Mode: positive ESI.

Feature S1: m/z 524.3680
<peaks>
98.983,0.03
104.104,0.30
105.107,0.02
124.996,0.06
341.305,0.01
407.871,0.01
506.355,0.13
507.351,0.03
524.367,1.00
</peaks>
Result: The ion is C26H55NO7P+. RT 17.4 min.

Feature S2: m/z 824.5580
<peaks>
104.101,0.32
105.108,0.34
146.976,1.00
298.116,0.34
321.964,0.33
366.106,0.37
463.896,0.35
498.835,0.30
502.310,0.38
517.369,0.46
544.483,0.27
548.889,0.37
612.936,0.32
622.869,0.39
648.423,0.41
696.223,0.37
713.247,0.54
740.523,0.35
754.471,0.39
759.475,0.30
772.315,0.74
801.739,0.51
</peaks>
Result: Ion formula probably C44H84KNO8P+. Another ion of the same compound would help confirm this. RT 17.4 min.

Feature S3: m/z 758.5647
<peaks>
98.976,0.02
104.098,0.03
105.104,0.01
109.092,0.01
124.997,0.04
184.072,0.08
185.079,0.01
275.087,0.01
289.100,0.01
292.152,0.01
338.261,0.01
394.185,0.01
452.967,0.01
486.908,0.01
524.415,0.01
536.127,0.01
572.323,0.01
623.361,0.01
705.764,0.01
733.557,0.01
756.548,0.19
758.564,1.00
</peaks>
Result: The ion is C42H81NO8P+. RT 17.4 min.

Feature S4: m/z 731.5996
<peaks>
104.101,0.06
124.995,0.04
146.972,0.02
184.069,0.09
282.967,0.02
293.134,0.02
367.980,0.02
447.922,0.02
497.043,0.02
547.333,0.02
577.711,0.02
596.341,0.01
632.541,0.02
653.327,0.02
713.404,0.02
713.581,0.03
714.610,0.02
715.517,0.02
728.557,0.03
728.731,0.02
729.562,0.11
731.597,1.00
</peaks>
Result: Ion formula probably C41H84N2O6P+. This scan alone may not settle the call. RT 17.6 min.

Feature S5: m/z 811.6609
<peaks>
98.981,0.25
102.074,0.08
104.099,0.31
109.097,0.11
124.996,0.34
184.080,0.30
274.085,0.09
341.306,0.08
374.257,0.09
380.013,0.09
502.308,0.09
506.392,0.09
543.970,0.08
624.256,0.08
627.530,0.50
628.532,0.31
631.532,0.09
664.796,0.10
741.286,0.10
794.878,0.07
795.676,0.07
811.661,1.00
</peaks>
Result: Ion formula probably C47H92N2O6P+. This scan alone may not settle the call. RT 17.6 min.

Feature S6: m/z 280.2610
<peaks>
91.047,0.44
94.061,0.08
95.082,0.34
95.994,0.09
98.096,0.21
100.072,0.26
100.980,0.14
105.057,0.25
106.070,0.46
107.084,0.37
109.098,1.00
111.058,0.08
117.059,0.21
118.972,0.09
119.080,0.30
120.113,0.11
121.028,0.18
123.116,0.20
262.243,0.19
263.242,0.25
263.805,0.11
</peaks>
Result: Fragments with one fitting formula: 120.113 C4H14N3O+, 98.096 C6H12N+. RT 17.7 min.

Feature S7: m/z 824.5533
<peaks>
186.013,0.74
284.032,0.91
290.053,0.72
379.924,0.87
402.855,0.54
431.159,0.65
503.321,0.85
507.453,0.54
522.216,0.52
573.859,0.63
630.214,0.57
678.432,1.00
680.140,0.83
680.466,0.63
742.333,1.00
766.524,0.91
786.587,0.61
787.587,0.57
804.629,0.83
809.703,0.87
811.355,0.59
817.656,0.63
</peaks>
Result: Ion formula probably C44H84KNO8P+. Another ion of the same compound would help confirm this. Some main peaks are unassigned, so the spectrum may be mixed. RT 17.8 min.

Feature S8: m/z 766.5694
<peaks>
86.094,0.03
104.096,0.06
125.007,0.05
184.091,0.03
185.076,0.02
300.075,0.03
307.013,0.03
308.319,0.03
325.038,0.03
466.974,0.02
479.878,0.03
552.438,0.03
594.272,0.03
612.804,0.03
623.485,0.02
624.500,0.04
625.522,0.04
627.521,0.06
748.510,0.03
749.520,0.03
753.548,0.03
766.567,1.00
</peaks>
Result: Ion formula probably C44H81NO7P+. This scan alone may not settle the call. RT 17.8 min.

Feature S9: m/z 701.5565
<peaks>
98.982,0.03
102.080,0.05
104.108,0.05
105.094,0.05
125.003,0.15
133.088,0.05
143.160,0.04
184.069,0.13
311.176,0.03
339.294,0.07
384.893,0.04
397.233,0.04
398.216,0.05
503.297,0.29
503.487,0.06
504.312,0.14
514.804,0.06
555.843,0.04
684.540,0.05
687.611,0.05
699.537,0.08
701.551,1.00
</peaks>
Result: Ion formula probably C39H78N2O6P+. RT 17.9 min.

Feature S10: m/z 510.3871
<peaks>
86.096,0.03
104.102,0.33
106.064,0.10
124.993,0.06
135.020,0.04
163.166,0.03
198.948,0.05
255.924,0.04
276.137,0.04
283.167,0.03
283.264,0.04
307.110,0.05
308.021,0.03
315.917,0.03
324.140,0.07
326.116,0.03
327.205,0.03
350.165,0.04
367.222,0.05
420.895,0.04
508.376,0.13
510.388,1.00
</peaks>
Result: Ion formula probably C26H57NO6P+. This scan alone may not settle the call. RT 17.9 min.

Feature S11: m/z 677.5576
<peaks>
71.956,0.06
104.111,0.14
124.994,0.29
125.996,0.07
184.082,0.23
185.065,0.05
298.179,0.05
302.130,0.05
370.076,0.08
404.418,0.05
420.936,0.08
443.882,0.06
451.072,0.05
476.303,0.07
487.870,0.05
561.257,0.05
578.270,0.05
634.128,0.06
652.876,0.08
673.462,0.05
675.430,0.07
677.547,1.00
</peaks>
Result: Ion formula probably C37H78N2O6P+. This scan alone may not settle the call. RT 18.1 min.

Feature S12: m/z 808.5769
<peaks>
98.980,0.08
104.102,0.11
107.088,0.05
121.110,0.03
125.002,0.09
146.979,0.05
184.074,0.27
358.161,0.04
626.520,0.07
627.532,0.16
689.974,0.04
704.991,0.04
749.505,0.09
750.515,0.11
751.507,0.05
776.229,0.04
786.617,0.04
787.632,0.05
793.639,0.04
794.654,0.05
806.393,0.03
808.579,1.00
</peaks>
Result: Ion formula probably C46H83NO8P+. RT 18.2 min.

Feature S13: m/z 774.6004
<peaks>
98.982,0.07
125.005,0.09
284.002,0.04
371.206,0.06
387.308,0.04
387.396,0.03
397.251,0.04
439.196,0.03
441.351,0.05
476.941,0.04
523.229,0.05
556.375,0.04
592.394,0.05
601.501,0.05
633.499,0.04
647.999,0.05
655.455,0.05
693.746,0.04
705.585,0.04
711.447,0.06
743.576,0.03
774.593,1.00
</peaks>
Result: Ion formula probably C43H85NO8P+. RT 18.2 min.

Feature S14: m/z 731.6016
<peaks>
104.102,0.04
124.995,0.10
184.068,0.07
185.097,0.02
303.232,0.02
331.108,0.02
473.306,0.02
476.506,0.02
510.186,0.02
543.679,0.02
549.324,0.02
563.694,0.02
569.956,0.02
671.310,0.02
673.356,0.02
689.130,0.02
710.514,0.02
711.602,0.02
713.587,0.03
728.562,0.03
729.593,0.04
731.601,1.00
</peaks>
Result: Ion formula probably C41H84N2O6P+. RT 18.2 min.

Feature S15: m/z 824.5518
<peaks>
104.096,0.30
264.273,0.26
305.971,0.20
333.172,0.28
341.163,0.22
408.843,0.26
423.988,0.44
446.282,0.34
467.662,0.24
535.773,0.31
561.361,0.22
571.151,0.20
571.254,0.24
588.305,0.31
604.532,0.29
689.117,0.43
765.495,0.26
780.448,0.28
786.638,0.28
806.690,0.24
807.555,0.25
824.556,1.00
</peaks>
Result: Ion formula probably C44H84KNO8P+. Another ion of the same compound would help confirm this. RT 18.3 min.

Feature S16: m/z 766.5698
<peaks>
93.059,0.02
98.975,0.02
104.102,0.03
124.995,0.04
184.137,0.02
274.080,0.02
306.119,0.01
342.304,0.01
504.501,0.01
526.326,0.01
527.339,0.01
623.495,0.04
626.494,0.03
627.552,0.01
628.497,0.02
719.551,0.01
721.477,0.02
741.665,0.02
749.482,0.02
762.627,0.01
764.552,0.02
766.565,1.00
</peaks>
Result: Ion formula probably C44H81NO7P+. This scan alone may not settle the call. RT 18.5 min.

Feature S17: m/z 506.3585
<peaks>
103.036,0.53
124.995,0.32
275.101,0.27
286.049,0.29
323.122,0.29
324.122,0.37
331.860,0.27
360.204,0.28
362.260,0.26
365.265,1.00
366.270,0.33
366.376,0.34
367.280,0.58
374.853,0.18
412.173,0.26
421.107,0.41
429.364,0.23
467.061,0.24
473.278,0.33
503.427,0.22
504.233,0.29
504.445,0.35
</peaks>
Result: Ion formula probably C26H53NO6P+. Some main peaks are unassigned, so the spectrum may be mixed. RT 18.5 min.

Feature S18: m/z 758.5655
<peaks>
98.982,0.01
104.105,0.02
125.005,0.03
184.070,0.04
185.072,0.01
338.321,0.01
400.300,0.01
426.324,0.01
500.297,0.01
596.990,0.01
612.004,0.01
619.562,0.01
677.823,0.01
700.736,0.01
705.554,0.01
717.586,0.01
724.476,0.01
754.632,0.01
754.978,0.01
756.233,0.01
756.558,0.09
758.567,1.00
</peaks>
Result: The ion is C42H81NO8P+. RT 18.6 min.

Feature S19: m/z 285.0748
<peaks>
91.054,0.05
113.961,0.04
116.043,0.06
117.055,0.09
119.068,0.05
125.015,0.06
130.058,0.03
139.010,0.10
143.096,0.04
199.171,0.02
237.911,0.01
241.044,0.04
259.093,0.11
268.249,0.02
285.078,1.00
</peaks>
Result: Fragments with one fitting formula: 119.068 C5H11O3+, 91.054 C7H7+. Often a marker: 91.054 (benzyl or tropylium); isomers are possible. RT 18.6 min.

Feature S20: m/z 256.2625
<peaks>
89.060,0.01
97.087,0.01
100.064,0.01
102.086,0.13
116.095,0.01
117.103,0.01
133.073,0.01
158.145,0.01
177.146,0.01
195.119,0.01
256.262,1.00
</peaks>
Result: No annotation. RT 18.6 min.

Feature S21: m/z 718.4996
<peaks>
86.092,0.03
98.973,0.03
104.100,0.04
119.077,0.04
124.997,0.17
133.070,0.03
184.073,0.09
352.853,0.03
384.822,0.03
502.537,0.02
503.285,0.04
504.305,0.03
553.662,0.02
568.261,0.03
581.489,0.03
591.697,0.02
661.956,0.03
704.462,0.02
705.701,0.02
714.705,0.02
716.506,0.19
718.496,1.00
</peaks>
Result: Ion formula probably C38H73NO9P+. RT 18.8 min.

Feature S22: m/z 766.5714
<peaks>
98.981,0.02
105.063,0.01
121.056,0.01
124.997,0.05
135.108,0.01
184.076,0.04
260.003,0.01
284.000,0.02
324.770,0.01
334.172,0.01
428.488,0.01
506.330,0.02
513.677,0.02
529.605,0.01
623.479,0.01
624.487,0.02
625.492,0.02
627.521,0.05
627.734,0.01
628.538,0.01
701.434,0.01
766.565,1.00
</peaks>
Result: Ion formula probably C44H81NO7P+. RT 19.0 min.

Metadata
Source: Homo sapiens
Mass spectrometer: micrOTOF-Q II
Sample metadata: material: blood; method: reverse phase C18, ESI positive, micrOTOF-Q II; clinical group: COVID-19 (SARS-CoV-2), hospitalized; extract: acetonitrile-methanol (1:1)
Dataset: Randomized clinical trial for the treatment of moderate to severe cases of the disease caused by the new coronavirus-2019 with chloroquine and placebo versus chloroquine and colchicine
Tags: SARS-CoV-2, Covid-19, chloroquine, colchicine, CoronaMassKB
